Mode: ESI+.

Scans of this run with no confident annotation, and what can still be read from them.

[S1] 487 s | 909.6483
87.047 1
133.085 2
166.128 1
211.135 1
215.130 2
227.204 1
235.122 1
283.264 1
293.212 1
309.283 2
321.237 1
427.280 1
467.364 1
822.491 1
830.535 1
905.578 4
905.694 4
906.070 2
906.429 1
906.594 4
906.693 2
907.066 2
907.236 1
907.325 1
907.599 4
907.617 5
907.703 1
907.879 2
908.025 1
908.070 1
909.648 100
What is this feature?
Best ion formula, uncertain: C46H94NaO15+. Another ion of the same compound would help confirm this.

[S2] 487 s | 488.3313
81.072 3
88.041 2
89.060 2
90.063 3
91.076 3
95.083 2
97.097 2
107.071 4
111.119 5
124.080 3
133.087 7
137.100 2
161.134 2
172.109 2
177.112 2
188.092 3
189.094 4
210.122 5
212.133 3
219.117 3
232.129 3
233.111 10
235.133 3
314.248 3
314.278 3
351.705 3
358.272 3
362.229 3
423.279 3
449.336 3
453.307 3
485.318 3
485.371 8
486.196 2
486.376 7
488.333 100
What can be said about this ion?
By mass alone: 91.076 C4H11O2+, 89.060 C4H9O2+. Possible markers: 89.060 (polyethylene glycol unit). Formula: undetermined. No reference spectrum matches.

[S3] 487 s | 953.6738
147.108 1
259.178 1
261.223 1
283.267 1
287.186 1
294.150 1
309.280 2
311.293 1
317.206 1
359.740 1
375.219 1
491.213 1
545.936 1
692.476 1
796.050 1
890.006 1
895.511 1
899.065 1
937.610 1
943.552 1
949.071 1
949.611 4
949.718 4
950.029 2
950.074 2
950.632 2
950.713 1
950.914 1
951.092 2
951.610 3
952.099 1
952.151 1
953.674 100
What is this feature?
Best ion formula, uncertain: C48H98NaO16+. Another ion of the same compound would help confirm this.

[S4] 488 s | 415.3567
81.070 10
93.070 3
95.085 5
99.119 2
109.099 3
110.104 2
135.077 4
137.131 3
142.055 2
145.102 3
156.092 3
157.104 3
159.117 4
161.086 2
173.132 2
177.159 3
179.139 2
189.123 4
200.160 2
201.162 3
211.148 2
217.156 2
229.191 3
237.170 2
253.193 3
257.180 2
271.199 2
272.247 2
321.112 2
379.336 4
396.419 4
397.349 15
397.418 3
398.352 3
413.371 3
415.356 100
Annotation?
Ion formula C28H47O2+; adduct and structure open.

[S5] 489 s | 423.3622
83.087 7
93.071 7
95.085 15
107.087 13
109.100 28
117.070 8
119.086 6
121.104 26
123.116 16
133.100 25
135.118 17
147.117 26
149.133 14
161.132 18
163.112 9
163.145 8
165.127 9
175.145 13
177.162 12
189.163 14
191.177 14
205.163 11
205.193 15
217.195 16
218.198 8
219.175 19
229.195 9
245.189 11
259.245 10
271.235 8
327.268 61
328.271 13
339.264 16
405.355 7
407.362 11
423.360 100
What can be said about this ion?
Ion formula C30H47O+; adduct and structure open.

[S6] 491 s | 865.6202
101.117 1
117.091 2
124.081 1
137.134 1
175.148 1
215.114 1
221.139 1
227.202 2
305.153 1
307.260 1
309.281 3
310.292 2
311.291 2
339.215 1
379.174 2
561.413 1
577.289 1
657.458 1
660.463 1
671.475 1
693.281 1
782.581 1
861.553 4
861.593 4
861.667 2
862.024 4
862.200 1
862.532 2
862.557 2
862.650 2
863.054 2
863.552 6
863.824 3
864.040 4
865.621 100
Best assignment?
Best ion formula, uncertain: C44H90NaO14+. Another ion of the same compound would help confirm this.

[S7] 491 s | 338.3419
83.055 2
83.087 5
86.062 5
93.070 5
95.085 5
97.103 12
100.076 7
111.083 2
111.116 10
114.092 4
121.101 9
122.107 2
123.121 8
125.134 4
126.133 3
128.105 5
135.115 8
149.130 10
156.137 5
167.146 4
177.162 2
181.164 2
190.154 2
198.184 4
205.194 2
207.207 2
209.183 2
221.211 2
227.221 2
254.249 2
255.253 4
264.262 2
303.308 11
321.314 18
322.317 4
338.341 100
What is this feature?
Likely the lipid FA 22:1 amide (C22H43NO, [M+H]+).

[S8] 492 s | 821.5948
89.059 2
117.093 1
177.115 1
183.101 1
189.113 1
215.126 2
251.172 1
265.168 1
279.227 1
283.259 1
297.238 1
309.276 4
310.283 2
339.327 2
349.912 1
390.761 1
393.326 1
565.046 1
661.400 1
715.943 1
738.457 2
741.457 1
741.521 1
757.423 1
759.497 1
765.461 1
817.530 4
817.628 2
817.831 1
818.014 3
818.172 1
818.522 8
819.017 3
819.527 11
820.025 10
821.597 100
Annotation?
Best ion formula, uncertain: C42H86NaO13+. Another ion of the same compound would help confirm this.

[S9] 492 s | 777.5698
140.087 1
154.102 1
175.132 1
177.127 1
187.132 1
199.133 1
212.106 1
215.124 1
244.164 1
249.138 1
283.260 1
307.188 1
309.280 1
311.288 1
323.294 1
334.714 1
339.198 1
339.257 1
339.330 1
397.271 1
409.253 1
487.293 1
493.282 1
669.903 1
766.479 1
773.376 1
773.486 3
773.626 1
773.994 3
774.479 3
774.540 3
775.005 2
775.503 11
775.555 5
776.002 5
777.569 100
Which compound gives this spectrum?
Ion formula C40H82NaO12+; adduct and structure open. Another ion of the same compound would help confirm this.

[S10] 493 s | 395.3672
81.069 7 C6H9+
85.100 1 C6H13+
93.071 1 C7H9+
95.085 3 C7H11+
97.101 2 C7H13+
105.071 2
107.085 2 C8H11+
109.101 2 C8H13+
111.116 3 C8H15+
117.069 2 C9H9+
125.134 2
131.084 4 C10H11+
133.101 8
135.115 2
139.147 1 C10H19+
143.086 2 C11H11+
145.101 13 C11H13+
146.104 1
147.117 6 C11H15+
149.133 1 C11H17+
157.100 3 C12H13+
159.117 12 C12H15+
161.133 3 C12H17+
163.149 1
173.133 5 C13H17+
199.148 4 C15H19+
201.164 4 C15H21+
213.164 4 C16H21+
227.181 2
241.196 4
247.240 2
255.209 3 C19H27+
275.273 4 C20H35+
283.243 1
289.288 2 C21H37+
395.367 100 C29H47+ (precursor)
Annotation?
Best ion formula, uncertain: C29H47+. Class: Steroids and steroid derivatives. Estimated probability 0.88.
Candidates, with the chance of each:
  Ikshusterol, CCC(CCC(C)C1CCC2C3C(O)C=C4CC(O)CCC4(C)C3CCC12C)C(C)C as [M+H-2H2O]+, p=19%
  Stigmast-4-ene-3,6-diol, CCC(CCC(C)C1CCC2C3CC(O)C4=CC(O)CCC4(C)C3CCC12C)C(C)C as [M+H-2H2O]+, p=4%
  CCC(CCC(C)C1CCC2C3C=CC4=CC=CCC4(C)C3CCC12C)C(C)C as [M+H]+, p=4%
  other, p=73%

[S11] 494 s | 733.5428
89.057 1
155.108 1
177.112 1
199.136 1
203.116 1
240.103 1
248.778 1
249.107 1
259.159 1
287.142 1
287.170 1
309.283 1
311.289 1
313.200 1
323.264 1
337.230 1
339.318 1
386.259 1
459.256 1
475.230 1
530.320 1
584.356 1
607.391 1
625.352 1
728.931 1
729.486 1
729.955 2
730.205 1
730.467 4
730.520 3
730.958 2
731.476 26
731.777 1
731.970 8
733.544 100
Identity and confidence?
Ion formula C38H78NaO11+; adduct and structure open. Another ion of the same compound would help confirm this.

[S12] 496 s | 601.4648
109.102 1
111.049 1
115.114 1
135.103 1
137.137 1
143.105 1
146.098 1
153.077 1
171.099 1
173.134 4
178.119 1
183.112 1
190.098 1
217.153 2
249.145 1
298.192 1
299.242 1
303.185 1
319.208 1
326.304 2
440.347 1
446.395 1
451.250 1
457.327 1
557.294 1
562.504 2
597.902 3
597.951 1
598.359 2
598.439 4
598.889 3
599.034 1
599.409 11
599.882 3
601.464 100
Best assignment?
Best ion formula, uncertain: C32H66NaO8+. Another ion of the same compound would help confirm this.

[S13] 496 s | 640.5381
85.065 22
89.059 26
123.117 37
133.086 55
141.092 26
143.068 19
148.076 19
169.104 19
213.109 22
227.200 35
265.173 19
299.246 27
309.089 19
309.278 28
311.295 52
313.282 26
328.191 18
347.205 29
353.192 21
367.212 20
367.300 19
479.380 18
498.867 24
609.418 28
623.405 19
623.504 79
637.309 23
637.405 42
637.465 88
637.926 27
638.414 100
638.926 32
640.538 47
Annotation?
Best ion formula, uncertain: C34H74NO9+. A better scan would help confirm this.

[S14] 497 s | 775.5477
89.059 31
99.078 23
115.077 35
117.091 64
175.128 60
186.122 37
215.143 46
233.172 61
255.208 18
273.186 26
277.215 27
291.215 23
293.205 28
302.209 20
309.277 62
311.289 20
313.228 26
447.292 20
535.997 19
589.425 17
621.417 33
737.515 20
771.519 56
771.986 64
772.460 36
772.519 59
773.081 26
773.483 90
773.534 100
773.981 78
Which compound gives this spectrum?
By mass alone: 117.091 C6H13O2+, 89.059 C4H9O2+. Possible markers: 89.059 (polyethylene glycol unit). Formula: undetermined. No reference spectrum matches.

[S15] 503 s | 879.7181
99.084 4
213.154 4
215.131 4
309.285 9
311.295 4
335.166 4
353.334 4
451.355 100
452.361 41 C29H49NaO2+•
453.357 7
469.364 23 C29H50NaO3+
470.377 7
471.363 4
569.360 4
599.323 4
668.431 4
824.178 5
835.970 4
859.553 4
867.590 5
875.184 5
875.566 12
876.049 14
876.558 14
876.632 5
877.056 13
877.230 5
877.555 24
878.054 12
879.705 9
What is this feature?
Best ion formula, uncertain: C58H96NaO4+. A better scan would help confirm this. Estimated probability 0.87.

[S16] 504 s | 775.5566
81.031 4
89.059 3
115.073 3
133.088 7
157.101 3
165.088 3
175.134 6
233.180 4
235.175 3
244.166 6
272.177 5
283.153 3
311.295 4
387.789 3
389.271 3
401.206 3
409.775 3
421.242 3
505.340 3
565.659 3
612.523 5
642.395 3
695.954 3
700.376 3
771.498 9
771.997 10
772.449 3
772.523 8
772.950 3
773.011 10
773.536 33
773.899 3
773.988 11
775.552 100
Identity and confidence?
By mass alone: 157.101 C12H13+, 89.059 C4H9O2+. Formula: undetermined. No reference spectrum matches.
